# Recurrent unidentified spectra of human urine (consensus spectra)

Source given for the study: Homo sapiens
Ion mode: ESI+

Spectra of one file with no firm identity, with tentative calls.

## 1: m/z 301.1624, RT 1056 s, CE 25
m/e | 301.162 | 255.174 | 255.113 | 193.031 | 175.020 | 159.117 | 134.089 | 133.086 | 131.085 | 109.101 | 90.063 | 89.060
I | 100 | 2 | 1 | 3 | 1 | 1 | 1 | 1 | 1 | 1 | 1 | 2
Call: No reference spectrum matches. No formula scored well. By mass alone: 159.117 C12H15+, 133.086 C6H13O3+, 131.085 C10H11+, 109.101 C8H13+, 89.060 C4H9O2+. Often a marker: 133.086 (polyethylene glycol unit), 89.060 (polyethylene glycol unit); isomers are possible.

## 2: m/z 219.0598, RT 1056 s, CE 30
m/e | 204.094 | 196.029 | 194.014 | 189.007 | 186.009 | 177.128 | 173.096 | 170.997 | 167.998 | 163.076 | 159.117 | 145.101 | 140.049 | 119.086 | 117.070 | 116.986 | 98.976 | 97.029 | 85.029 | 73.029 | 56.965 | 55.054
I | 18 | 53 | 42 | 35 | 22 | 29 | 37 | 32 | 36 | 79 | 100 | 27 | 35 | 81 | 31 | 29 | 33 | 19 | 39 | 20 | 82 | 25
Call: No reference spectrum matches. No formula scored well. By mass alone: 119.086 C9H11+, 117.070 C9H9+, 85.029 C4H5O2+, 73.029 C3H5O2+.

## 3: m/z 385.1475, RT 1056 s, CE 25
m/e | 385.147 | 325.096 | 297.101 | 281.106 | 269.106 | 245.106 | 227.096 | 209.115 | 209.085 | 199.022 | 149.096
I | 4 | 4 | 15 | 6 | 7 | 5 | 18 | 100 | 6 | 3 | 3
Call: Likely formula C16H26O9 ([M+Na]+, ion C16H26NaO9+). A better scan would help confirm this.
Fragment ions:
- 385.147: C16H26NaO9+ (precursor)
- 209.115: C10H18NaO3+

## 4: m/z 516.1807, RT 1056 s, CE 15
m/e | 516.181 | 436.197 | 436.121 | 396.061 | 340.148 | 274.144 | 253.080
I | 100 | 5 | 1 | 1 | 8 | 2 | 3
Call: Likely formula C25H29N3O7S ([M+H]+, ion C25H30N3O7S+). A better scan would help confirm this.
Fragment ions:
- 516.181: C25H30N3O7S+ (precursor)
- 436.121: C24H22NO5S+
- 340.148: C19H22N3OS+
- 274.144: C16H20NO3+
- 253.080: C15H13N2S+
Candidates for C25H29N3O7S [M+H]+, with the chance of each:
- O=C(O)C1OC(OCCN2CCN(C3=Nc4ccccc4Sc4ccccc43)CC2)C(O)C(O)C1O (in silico), p=0.21
- none of these, p=0.79

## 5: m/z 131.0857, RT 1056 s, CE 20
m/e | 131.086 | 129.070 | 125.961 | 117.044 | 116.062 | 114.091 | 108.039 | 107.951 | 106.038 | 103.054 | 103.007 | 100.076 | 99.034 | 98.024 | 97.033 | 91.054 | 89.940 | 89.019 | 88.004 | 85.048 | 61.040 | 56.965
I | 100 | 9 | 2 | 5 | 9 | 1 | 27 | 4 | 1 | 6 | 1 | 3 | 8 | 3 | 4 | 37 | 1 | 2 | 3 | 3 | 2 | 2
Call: The ion is C10H11+. May be an in-source fragment.

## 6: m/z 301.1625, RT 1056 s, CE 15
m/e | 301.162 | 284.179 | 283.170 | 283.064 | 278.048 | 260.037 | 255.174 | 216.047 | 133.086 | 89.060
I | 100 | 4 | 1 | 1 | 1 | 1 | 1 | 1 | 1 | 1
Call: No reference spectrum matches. No formula scored well. By mass alone: 133.086 C6H13O3+, 89.060 C4H9O2+.

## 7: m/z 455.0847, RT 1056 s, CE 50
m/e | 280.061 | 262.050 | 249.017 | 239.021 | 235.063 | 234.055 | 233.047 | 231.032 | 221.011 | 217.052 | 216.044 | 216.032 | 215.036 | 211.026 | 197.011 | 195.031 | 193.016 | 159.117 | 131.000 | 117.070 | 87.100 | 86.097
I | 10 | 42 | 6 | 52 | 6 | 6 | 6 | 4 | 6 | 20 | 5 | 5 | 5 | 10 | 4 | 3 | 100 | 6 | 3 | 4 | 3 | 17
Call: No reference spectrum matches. Candidate ion formulas, none certain: C21H19N4O4S2+ (score 0.35, explains 100%). By mass alone: 159.117 C12H15+, 86.097 C5H12N+. Often a marker: 86.097 (leucine or isoleucine immonium); isomers are possible.

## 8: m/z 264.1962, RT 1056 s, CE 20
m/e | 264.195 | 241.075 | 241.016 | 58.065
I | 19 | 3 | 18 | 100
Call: [M+H]+ of C16H25NO2; a weak lead is Tramadol, COc1cccc(C2(O)CCCCC2CN(C)C)c1 or something close to it.
Fragment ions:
- 264.195: C16H26NO2+ (precursor)
- 58.065: C3H8N+
Candidates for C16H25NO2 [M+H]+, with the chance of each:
- Tramadol, COc1cccc(C2(O)CCCCC2CN(C)C)c1, p=0.35
- Desvenlafaxine, CN(C)CC(c1ccc(O)cc1)C1(O)CCCCC1, p=0.10
- CC1CCCC(CN(C)C)C1(O)c1cccc(O)c1, p=0.07
- 3-[2-[(dimethylamino)methyl]-1-methoxycyclohexyl]phenol, COC1(c2cccc(O)c2)CCCCC1CN(C)C, p=0.03
- CC1CCC(CN(C)C)C(O)(c2cccc(O)c2)C1, p=0.03
- none of these, p=0.42

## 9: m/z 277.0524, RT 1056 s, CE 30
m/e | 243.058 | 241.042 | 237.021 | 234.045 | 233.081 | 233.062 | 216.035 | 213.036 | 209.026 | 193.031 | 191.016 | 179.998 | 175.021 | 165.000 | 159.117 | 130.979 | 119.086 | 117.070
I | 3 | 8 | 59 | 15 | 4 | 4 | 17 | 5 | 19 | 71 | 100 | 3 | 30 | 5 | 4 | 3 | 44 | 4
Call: Likely iron adduct ion: FeC13H17O3+.

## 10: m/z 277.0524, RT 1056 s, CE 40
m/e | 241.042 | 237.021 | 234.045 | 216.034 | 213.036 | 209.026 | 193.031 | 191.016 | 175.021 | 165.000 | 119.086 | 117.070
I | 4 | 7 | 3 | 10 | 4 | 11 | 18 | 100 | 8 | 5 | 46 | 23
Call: Likely iron adduct ion: FeC13H17O3+.

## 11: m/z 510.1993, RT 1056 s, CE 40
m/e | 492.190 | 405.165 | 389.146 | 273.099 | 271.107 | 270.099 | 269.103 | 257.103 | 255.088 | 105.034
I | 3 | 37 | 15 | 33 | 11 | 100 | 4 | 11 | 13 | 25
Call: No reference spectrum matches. No formula scored well.

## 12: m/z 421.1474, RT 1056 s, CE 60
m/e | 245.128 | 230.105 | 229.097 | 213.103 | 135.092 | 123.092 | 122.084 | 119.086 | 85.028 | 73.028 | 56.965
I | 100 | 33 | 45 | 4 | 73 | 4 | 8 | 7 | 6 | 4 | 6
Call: The ion is C19H26NaO9+. A better scan would help confirm this.

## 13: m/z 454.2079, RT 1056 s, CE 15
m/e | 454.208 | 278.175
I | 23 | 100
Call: Likely formula C22H31NO9 ([M+H]+, ion C22H32NO9+). A better scan would help confirm this.
Fragment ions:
- 454.208: C22H32NO9+ (precursor)
- 278.175: C16H24NO3+
Candidates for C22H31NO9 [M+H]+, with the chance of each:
- O=C(O)C1OC(Oc2cc(CCCCC(=O)N3CCCCC3)ccc2O)C(O)C(O)C1O (in silico), p=0.08
- O=C(O)C1OC(Oc2ccc(CCCCC(=O)N3CCCCC3)cc2O)C(O)C(O)C1O (in silico), p=0.07
- none of these, p=0.85

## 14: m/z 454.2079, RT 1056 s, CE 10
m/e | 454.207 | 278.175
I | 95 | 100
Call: Likely formula C22H31NO9 ([M+H]+, ion C22H32NO9+). A better scan would help confirm this.
Fragment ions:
- 454.207: C22H32NO9+ (precursor)
- 278.175: C16H24NO3+
Candidates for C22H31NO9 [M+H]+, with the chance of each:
- O=C(O)C1OC(Oc2cc(CCCCC(=O)N3CCCCC3)ccc2O)C(O)C(O)C1O (in silico), p=0.08
- O=C(O)C1OC(Oc2ccc(CCCCC(=O)N3CCCCC3)cc2O)C(O)C(O)C1O (in silico), p=0.07
- none of these, p=0.85

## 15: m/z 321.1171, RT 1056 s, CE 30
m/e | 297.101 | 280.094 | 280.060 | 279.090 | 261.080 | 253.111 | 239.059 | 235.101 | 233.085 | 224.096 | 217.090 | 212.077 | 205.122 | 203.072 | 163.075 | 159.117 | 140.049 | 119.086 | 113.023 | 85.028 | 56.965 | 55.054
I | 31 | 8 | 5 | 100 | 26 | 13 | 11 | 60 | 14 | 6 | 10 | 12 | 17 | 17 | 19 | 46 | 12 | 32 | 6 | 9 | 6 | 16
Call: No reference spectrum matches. No formula scored well. By mass alone: 159.117 C12H15+, 119.086 C9H11+, 113.023 C5H5O3+, 85.028 C4H5O2+, 55.054 C4H7+.

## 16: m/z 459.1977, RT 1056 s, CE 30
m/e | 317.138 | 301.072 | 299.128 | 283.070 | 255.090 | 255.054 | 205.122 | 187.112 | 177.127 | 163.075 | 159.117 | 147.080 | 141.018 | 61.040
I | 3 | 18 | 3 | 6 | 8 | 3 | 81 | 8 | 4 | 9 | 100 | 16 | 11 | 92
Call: Tentative composition C20H31N2O10+. A better scan would help confirm this.
Fragment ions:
- 205.122: C13H17O2+
- 187.112: C13H15O+
- 163.075: C10H11O2+
- 159.117: C12H15+
- 147.080: C10H11O+
- 141.018: C6H5O4+

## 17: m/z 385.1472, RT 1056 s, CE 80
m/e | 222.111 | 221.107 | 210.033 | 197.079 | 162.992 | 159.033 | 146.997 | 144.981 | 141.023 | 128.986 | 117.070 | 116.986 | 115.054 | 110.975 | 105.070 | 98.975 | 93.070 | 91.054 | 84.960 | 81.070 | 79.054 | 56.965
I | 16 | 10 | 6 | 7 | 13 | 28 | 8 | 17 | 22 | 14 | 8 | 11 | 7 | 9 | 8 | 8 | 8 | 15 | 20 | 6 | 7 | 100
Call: The ion is C16H26NaO9+. A better scan would help confirm this. Much of the strong signal is not assigned to this ion.

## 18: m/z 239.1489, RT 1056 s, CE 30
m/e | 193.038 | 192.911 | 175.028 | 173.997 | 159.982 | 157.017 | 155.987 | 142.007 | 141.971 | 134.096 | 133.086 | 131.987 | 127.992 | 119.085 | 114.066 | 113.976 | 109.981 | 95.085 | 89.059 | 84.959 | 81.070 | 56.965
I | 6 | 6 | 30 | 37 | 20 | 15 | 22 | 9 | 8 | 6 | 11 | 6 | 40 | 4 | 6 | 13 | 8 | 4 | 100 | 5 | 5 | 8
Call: The ion is C10H23O6+. A better scan would help confirm this. Much of the strong signal is not assigned to this ion.

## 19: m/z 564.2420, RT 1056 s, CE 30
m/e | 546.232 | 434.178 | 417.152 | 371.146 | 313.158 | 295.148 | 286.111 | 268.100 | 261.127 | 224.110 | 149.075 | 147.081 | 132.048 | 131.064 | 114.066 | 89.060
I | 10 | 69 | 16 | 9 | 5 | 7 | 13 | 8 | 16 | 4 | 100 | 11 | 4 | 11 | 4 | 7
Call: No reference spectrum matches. Candidate ion formulas, none certain: C24H42N3O8S2+ (score 0.36, explains 98%). By mass alone: 89.060 C4H9O2+.

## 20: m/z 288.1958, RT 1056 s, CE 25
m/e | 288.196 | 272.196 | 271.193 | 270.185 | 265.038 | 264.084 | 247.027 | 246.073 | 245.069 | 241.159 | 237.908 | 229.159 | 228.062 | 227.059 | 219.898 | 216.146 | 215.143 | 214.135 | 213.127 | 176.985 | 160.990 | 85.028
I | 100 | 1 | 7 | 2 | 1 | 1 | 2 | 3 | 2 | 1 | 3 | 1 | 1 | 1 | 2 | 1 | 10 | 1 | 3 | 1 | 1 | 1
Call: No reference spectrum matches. No formula scored well. Precursor loses H2O to 270.185. By mass alone: 85.028 C4H5O2+.

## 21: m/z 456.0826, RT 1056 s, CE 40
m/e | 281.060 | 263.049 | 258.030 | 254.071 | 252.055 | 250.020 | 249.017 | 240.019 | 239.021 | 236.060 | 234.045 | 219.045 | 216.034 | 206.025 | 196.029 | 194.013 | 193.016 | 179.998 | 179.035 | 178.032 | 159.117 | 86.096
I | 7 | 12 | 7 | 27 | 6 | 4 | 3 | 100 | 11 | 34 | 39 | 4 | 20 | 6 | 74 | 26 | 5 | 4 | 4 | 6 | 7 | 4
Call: Likely iron adduct ion: FeC17H24N2O9+.

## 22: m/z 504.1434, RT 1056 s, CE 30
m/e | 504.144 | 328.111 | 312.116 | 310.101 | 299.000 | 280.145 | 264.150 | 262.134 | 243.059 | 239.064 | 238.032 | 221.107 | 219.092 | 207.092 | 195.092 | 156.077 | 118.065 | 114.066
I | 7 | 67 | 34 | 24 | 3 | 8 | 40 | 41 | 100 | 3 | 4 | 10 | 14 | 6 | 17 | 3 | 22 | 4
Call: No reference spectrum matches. No formula scored well. Precursor loses C6H8O6 to 328.111. By mass alone: 118.065 C8H8N+.
